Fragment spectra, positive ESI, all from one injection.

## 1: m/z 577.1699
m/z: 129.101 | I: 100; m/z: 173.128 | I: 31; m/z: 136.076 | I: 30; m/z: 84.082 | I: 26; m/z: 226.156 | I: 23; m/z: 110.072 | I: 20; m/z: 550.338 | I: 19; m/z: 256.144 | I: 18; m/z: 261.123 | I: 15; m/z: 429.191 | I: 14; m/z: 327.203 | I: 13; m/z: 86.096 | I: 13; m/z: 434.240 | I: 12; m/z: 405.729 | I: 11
No formula scored well. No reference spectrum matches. It comes off at 280 s.

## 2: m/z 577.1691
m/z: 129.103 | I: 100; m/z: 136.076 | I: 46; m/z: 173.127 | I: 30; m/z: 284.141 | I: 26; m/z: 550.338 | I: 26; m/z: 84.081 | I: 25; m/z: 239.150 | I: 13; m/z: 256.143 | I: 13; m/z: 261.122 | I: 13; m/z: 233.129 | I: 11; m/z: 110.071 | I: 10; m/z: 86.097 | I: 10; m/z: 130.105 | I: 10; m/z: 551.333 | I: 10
No formula scored well. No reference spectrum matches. It comes off at 213 s.

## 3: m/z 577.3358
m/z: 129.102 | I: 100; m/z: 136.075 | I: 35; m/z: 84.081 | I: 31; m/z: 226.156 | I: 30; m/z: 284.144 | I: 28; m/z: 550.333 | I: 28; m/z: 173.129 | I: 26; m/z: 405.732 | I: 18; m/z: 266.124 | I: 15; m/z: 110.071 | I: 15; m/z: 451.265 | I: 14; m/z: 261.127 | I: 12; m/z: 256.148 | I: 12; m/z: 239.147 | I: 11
No formula scored well. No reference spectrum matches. It comes off at 217 s.

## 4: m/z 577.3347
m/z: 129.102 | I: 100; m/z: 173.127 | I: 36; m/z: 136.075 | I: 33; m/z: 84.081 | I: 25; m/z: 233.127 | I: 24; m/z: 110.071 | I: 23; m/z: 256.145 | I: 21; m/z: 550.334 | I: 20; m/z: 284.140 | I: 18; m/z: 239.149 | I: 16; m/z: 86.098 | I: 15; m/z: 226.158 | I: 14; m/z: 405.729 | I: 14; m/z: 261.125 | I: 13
No formula scored well. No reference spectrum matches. It comes off at 249 s.

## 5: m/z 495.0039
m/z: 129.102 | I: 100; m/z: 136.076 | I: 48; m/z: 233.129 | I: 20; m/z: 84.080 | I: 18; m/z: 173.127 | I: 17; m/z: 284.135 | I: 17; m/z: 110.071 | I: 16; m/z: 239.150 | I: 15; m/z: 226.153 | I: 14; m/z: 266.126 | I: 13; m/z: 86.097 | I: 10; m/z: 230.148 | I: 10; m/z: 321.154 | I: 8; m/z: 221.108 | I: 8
No formula scored well. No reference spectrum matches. It comes off at 251 s.

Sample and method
Acquired on: impact
This injection: run type: blank; method: C18 RP-UHPLC, Bruker Maxis Impact, positive mode LC-MS/MS
